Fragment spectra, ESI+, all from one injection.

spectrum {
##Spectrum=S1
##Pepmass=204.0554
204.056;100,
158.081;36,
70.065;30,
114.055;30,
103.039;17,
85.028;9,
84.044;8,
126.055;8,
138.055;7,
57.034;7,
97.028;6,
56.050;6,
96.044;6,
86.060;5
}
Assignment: By mass alone: 158.081 C7H12NO3+, 126.055 C6H8NO2+, 70.065 C4H8N+, 57.034 C3H5O+, 56.050 C3H6N+. Often a marker: 70.065 (proline immonium); isomers are possible. Retention time: 1.8 min.

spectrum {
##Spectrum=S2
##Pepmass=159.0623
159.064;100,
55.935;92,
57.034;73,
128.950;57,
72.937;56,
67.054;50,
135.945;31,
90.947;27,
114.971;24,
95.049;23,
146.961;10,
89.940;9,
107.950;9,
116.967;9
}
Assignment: Unknown. Retention time: 1.9 min.

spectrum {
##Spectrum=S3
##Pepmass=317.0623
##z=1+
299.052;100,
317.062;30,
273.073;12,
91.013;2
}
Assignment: Ion formula probably C14H14NaO7+. Estimated probability 0.72. Retention time: 8.7 min.
Peak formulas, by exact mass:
  317.062 = precursor
  299.052 = C14H12NaO6+
  273.073 = C13H14NaO5+

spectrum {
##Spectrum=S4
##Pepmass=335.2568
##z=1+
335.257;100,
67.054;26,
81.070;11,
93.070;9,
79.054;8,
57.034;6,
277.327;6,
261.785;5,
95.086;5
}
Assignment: Probably MG 18:3, C21H36O4, as [M+H-H2O]+. Estimated probability 0.80. Retention time: 17.9 min.
Peak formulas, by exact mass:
  335.257 = precursor
  95.086 = C7H11+
  93.070 = C7H9+
  81.070 = C6H9+
  79.054 = C6H7+
  67.054 = C5H7+
  57.034 = C3H5O+

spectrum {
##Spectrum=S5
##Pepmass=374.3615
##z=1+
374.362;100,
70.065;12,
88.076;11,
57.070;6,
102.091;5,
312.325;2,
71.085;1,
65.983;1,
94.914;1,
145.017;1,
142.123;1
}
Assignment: Ion formula probably C22H48NO3+. Estimated probability 0.58. Retention time: 18.0 min.
Candidates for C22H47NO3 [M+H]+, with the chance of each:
  2-[hexadecyl-[2-(2-hydroxyethoxy)ethyl]amino]ethanol, CCCCCCCCCCCCCCCCN(CCO)CCOCCO, p=50%
  none of these, p=50%
Peak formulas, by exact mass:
  374.362 = precursor
  312.325 = C20H42NO+
  142.123 = C8H16NO+
  102.091 = C5H12NO+
  88.076 = C4H10NO+
  71.085 = C5H11+
  70.065 = C4H8N+
  57.070 = C4H9+

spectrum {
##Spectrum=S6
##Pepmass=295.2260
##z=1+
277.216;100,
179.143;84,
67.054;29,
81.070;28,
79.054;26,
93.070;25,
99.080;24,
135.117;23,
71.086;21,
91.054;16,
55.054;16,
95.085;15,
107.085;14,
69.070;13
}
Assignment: A weak lead: FA 18:3;O, C18H30O3, [M+H]+. Estimated probability 0.54. Retention time: 18.7 min.
Peak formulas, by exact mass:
  277.216 = C18H29O2+
  179.143 = C12H19O+
  135.117 = C10H15+
  107.085 = C8H11+
  99.080 = C6H11O+
  95.085 = C7H11+
  93.070 = C7H9+
  91.054 = C7H7+
  81.070 = C6H9+
  79.054 = C6H7+
  71.086 = C5H11+
  69.070 = C5H9+
  67.054 = C5H7+
  55.054 = C4H7+

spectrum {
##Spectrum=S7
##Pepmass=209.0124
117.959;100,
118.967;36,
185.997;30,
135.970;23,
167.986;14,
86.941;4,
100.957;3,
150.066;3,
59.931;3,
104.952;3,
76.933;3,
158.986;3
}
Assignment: Reads as inorganic or metal-containing ion. Estimated probability 0.80. Retention time: 23.2 min.

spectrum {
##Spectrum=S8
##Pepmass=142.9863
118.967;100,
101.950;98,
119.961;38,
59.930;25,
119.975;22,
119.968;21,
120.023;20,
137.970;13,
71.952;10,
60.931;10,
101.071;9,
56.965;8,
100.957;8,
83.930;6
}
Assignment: Reads as inorganic or metal-containing ion. Estimated probability 0.80. Retention time: 23.3 min.

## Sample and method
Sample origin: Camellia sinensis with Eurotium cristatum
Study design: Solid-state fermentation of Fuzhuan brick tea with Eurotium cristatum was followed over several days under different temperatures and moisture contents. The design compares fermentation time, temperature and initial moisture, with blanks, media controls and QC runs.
Medium: 17% initial moisture
Setting: 25 C fermentation temperature
Study: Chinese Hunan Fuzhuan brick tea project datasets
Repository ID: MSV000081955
